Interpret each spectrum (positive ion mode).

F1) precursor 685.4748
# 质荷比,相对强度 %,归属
86.0963,4.0,C5H12N+
186.1467,8.5,
196.1336,100.0,C11H18NO2+
197.1377,9.7,
214.1439,71.1,C11H20NO3+
215.1488,7.9,
314.1968,25.8,C16H28NO5+
427.2809,24.0,C22H39N2O6+
428.2827,6.0,
527.3330,34.3,C27H47N2O8+ loss of C8H18N2O
528.3348,16.5,
640.4161,46.3,C33H58N3O9+ loss of C2H7N
641.4217,17.8,
642.4224,4.8,
685.4721,24.8,C35H65N4O9+ precursor
Annotation: Tentatively Enniatin I, CCC(C)C1OC(=O)C(C(C)C)N(C)C(=O)C(C(C)C)OC(=O)C(C(C)C)N(C)C(=O)C(C(C)CC)OC(=O)C(C(C)C)N(C)C1=O or a related isomer (C35H61N3O9, [M+NH4]+). Class: Peptidomimetics. Retention 7.9 min.

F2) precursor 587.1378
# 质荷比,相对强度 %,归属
229.1457,5.8,
437.0783,5.6,
449.0836,11.1,C22H18NaO9+ loss of C4H10O5
461.0845,5.7,
467.0931,16.6,
479.0969,21.5,
480.0929,4.7,
481.1092,4.9,C23H22NaO10+ loss of C3H6O4
497.1057,25.2,C23H22NaO11+ loss of C3H6O3
509.1048,6.2,C24H22NaO11+ loss of C2H6O3
527.1154,15.6,C24H24NaO12+ loss of C2H4O2
533.1034,8.9,
551.1183,24.3,
552.1171,10.7,
569.1265,100.0,C26H26NaO13+ loss of H2O
570.1288,34.4,
571.1315,5.9,
587.1380,99.5,C26H28NaO14+ precursor
Annotation: [M+Na]+ of C26H28O14; best candidate, uncertain: Schaftoside, O=c1cc(-c2ccc(O)cc2)oc2c(C3OCC(O)C(O)C3O)c(O)c(C3OC(CO)C(O)C(O)C3O)c(O)c12. Class: Flavonoids. Retention 3.5 min.
Structure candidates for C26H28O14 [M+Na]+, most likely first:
Schaftoside, O=c1cc(-c2ccc(O)cc2)oc2c(C3OCC(O)C(O)C3O)c(O)c(C3OC(CO)C(O)C(O)C3O)c(O)c12 60%
Isoschaftoside, O=c1cc(-c2ccc(O)cc2)oc2c(C3OC(CO)C(O)C(O)C3O)c(O)c(C3OCC(O)C(O)C3O)c(O)c12 11%
COc1ccc(-c2cc(=O)c3c(O)c(C4OCC(O)C(O)C4O)c(O)c(C4OCC(O)C(O)C4O)c3o2)cc1O 3%
not listed 26%

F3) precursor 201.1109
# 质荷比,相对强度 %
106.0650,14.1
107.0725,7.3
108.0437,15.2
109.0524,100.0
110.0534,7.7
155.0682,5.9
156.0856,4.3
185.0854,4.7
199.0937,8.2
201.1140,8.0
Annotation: C13H14NO+; most likely C13H13NO as [M+H]+. No structure assigned. Class: Benzene and substituted derivatives. What was isolated is the M+1 isotope of that ion. Retention 5.6 min.

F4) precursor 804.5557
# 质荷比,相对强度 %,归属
86.0989,6.2,
146.9814,81.2,C2H5NaO4P+
184.0737,43.4,
307.2565,5.9,
465.2390,6.4,
599.5080,26.1,C42H65NO+•
600.5071,8.0,
621.3999,5.3,
621.4858,65.1,
622.4910,33.6,
669.5545,5.5,
745.4774,70.3,C41H71NaO8P+ loss of C3H9N
746.4808,23.8,
747.4808,9.0,
804.5546,100.0,C44H80NNaO8P+ precursor
Annotation: A weak lead: PC 36:4, C44H80NO8P, [M+Na]+. Retention 9.9 min.

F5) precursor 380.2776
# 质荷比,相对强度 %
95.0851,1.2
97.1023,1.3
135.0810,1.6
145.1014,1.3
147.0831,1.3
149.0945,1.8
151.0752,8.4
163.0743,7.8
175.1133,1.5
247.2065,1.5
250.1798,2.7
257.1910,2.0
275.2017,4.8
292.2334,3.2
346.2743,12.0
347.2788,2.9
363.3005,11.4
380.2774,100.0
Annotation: Small ions: 145.1014 C11H13+, 135.0810 C9H11O+, 95.0851 C7H11+. Retention 5.6 min.

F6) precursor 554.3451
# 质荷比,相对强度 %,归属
104.1073,26.2,C5H14NO+
184.0734,100.0,C5H15NO4P+
554.3450,48.2,C26H53NO9P+ precursor
Annotation: C26H53NO9P+; most likely C26H52NO9P as [M+H]+. No structure assigned. Retention 5.3 min.
Structure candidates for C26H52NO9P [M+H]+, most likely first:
CC(=O)OC(COCCCCCCCCCCCCCCCC(=O)O)COP(=O)([O-])OCC[N+](C)(C)C 9%
not listed 91%

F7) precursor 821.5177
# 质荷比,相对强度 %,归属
263.2352,4.7,
299.2568,5.7,
313.2779,7.0,
339.2906,7.7,C21H39O3+
561.4885,100.0,C36H65O4+
562.4907,46.6,
563.4940,10.4,
Annotation: C42H78O13P+; most likely C42H77O13P as [M+H]+. No structure assigned. Class: Glycerophospholipids. Retention 8.8 min.

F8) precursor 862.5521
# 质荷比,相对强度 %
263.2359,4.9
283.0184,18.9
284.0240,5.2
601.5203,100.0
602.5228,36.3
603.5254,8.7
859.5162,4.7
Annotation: A weak lead: PI 36:3, C45H81O13P, [M+H]+. What was isolated is the M+1 isotope of that ion. Retention 9.7 min.

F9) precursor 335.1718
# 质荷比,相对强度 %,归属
70.0661,23.3,C4H8N+
112.0876,28.9,C5H10N3+
119.0491,12.4,C8H7O+
147.0450,24.3,C9H7O2+ loss of C7H16N4O2
148.0458,4.7,
157.0386,9.4,
175.0398,61.0,C10H7O3+ loss of C6H16N4O
176.0427,9.4,
179.0646,4.1,
207.0655,100.0,C11H11O4+ loss of C5H12N4
208.0709,9.5,
Annotation: C16H23N4O4+; most likely C16H22N4O4 as [M+H]+. No structure assigned. Retention 3.6 min.
Structure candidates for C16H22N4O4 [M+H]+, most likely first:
COc1cc(C=CC(=O)NC2CCCN2C(=N)N)cc(OC)c1O (in silico) 14%
not listed 86%

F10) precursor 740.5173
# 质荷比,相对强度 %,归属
95.0851,4.6,C7H11+
123.1157,4.2,
135.1161,5.9,C10H15+
161.1326,4.7,C12H17+
263.2387,5.1,
305.2683,4.6,C17H37O4+
306.2794,13.5,C20H36NO+
419.1945,5.3,
599.3948,4.9,
599.5057,100.0,
600.5070,45.2,
601.5089,11.5,
Annotation: A weak lead: PE 34:1, C39H76NO8P, [M+Na]+. Another ion of the same compound would help confirm this. Retention 7.8 min.

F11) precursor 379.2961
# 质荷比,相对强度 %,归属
147.0796,43.9,C10H11O+
151.0752,26.4,C9H11O2+
157.0999,14.9,
161.0963,19.0,C11H13O+
163.0755,43.8,C10H11O2+
175.0761,33.0,C11H11O2+
175.1119,26.1,C12H15O+
185.0966,18.7,C13H13O+ loss of C9H26N2O2
189.0914,15.8,C12H13O2+ loss of C10H26N2O
203.1062,16.0,C13H15O2+ loss of C9H24N2O
227.1802,18.6,
245.1898,39.3,C17H25O+ loss of C5H14N2O2
255.1746,31.2,
273.1849,41.7,
344.2593,99.2,C22H34NO2+ loss of H2O + NH3
345.2631,24.6,
361.2848,100.0,C22H37N2O2+ loss of H2O
362.2887,26.6,
Annotation: Tentative composition C22H39N2O3+. Retention 5.3 min.

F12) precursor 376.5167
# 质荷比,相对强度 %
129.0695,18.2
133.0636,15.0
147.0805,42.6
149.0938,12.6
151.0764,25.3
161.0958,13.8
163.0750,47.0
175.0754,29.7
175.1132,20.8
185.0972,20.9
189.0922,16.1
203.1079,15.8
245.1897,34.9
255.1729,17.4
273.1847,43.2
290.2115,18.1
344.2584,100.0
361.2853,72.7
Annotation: Small ions: 129.0695 C10H9+. Retention 5.3 min.

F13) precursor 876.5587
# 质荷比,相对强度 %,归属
263.2365,7.2,C18H31O+
283.0196,71.6,
286.9836,7.0,
337.2757,4.3,
599.5038,100.0,C39H67O4+
600.5064,42.5,
601.5096,9.3,
621.4860,6.4,C34H70O7P+
Annotation: Tentative composition C45H83NO13P+. Retention 8.3 min.

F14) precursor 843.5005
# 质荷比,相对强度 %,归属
283.0194,100.0,C6H13NaO9P+
284.0220,6.8,
339.2891,4.3,C21H39O3+
561.4876,24.8,
562.4922,14.8,
563.4907,5.9,
583.4819,5.9,C33H69NaO4P+
617.5083,13.7,C39H70O3P+
618.5189,4.1,
659.5980,18.0,
660.6051,8.3,
843.5001,34.8,C42H77NaO13P+ precursor
Annotation: Likely the lipid PI 33:2 (C42H77O13P, [M+Na]+). Another ion of the same compound would help confirm this. Retention 8.8 min.

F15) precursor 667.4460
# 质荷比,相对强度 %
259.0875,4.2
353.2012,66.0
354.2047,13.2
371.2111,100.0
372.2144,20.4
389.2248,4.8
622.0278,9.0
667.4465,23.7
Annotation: Formula candidates: C36H64N2O7P+ 0.08. Retention 6.4 min.

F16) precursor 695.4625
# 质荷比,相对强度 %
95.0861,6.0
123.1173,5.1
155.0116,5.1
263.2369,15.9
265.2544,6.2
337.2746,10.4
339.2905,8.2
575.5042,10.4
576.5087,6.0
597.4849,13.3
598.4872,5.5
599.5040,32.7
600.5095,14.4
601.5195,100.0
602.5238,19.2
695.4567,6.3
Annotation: Neutral losses: H3PO4 to 597.4849. Small ions: 123.1173 C9H15+, 95.0861 C7H11+. Retention 10.7 min.

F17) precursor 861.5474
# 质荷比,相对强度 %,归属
263.2376,4.8,C18H31O+
265.2522,5.1,C18H33O+
283.0189,30.3,
284.0234,4.7,
339.2864,4.4,
576.5055,4.8,
601.5193,100.0,C39H69O4+
602.5219,45.9,
603.5266,8.4,
858.5200,8.3,
Annotation: C45H82O13P+; most likely C45H81O13P as [M+H]+. No structure assigned. Retention 9.9 min.

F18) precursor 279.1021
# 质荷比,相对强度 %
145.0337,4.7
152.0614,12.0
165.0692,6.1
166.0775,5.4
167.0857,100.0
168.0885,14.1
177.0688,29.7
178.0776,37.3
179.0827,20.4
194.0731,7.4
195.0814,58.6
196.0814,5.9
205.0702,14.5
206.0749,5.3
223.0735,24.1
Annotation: Formula candidates: C18H15O3+ 0.78. If C18H15O3+: peaks explained: 195.0814 C14H11O+, 167.0857 C13H11+, 165.0692 C13H9+. Retention 7.0 min.

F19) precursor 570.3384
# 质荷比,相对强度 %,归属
104.1067,26.9,C5H14NO+
184.0736,100.0,C5H15NO4P+
185.0782,9.4,
258.1089,5.0,
412.2110,15.1,C17H35NO8P+ loss of C9H18O2
452.2406,7.1,C20H39NO8P+ loss of C6H14O2
516.3076,6.1,C26H47NO7P+ loss of 3 H2O
534.3187,11.2,C26H49NO8P+ loss of 2 H2O
535.3267,6.2,
552.3319,11.3,C26H51NO9P+ loss of H2O
553.3493,5.0,
570.3425,15.1,C26H53NO10P+ precursor
Annotation: A weak lead: LPC 18:1;O3, C26H52NO10P, [M+H]+. Retention 4.6 min.

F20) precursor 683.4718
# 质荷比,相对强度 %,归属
351.2145,11.6,C18H32NaO5+
353.2306,100.0,C18H34NaO5+
354.2329,22.4,
355.2422,5.4,C27H31+
369.1930,7.2,
Annotation: Tentative composition C36H68NaO10+. Retention 5.2 min.

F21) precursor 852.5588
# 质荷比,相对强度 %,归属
239.2364,4.1,C16H31O+
283.0191,70.0,
575.5045,100.0,C37H67O4+
576.5060,38.9,
577.5095,8.6,
Annotation: Tentative composition C43H83NO13P+. Retention 9.2 min.

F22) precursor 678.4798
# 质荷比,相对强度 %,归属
89.0594,34.8,C4H9O2+
121.0635,13.6,
133.0855,100.0,C6H13O3+
147.0825,20.8,
165.0905,31.6,C10H13O2+
177.1112,65.4,
221.1372,15.4,
247.2058,83.3,C17H27O+
248.2111,12.8,
273.2238,14.0,
274.2265,11.1,
291.2341,88.7,
292.2354,38.9,
535.3058,14.1,
541.3461,12.5,
661.4551,31.0,C35H65O11+ loss of NH3
662.4605,24.4,
678.4780,49.3,C35H68NO11+ precursor
Annotation: Tentative composition C35H68NO11+. The call may need more than this one scan. Retention 7.6 min.
Structure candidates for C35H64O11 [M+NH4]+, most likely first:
CCCCCCCCCc1ccc(OCCOCCOCCOCCOCCOCCOCCOCCOCCOCCO)cc1 18%
CC(C)C(C)CC(C)(C)c1ccc(OCCOCCOCCOCCOCCOCCOCCOCCOCCOCCO)cc1 3%
CC(C)CC(C)CC(C)c1ccc(OCCOCCOCCOCCOCCOCCOCCOCCOCCOCCO)cc1 3%
CC(C)CCCCCCc1ccc(OCCOCCOCCOCCOCCOCCOCCOCCOCCOCCO)cc1 3%
CCCCCCC(C)(C)c1ccc(OCCOCCOCCOCCOCCOCCOCCOCCOCCOCCO)cc1 3%
not listed 70%

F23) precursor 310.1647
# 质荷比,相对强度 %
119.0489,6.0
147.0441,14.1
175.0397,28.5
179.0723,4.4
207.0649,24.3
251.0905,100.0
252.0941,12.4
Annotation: Ion formula C16H24NO5+; adduct and structure open. Retention 3.1 min.

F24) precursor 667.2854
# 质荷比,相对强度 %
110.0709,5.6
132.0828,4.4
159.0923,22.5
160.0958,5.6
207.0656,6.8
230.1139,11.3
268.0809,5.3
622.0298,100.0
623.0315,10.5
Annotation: Small ions: 159.0923 C10H11N2+, 110.0709 C5H8N3+. Often a marker: 159.0923 (tryptophan immonium); isomers are possible. Retention 4.6 min.

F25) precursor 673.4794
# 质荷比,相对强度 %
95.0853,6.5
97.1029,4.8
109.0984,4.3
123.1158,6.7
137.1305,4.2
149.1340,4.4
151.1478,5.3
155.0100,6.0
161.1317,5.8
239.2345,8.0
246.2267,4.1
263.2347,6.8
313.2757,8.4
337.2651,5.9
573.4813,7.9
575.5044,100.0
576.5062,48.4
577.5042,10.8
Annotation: Neutral losses: H3PO4 to 575.5044. Small ions: 151.1478 C11H19+, 95.0853 C7H11+. Retention 10.6 min.

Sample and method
Source given for the study: food metagenome
Mass spectrometer: maXis
Study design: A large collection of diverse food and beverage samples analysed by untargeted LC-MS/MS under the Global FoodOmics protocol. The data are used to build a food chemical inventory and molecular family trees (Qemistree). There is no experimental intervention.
Sample: material: Hartweizen griess; method: dilution 5x
Project: GFOP - subsets - Qemistree
Accession: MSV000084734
